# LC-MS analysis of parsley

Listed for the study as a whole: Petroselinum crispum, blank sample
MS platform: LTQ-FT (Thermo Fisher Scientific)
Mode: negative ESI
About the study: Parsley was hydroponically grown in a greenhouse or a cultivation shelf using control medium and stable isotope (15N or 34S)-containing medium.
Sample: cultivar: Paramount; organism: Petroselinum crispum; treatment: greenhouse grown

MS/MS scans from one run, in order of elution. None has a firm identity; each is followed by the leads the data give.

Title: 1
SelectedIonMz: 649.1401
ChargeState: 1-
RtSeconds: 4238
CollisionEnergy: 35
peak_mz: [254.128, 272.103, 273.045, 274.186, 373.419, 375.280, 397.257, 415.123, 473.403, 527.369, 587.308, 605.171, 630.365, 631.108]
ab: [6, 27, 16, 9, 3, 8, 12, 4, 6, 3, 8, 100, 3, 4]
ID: Formula candidates: C37H24F3N2O4S- (score 0.23, explains 58%).

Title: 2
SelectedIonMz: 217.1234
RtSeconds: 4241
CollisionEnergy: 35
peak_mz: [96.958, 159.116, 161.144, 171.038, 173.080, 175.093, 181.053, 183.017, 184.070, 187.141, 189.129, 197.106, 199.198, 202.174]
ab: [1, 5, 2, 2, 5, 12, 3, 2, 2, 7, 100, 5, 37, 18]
ion: [null, null, null, null, null, null, null, null, null, null, "C13H17O- (loss of CO)", null, null, null]
ID: Best ion formula, uncertain: C14H17O2-.

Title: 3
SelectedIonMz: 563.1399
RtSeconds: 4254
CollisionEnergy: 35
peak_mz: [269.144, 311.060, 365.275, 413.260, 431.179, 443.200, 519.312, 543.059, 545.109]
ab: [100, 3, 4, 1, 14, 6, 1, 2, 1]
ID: Composition C26H27O14-; not identified further. A better scan would help confirm this. Much of the strong signal is not assigned to this ion.
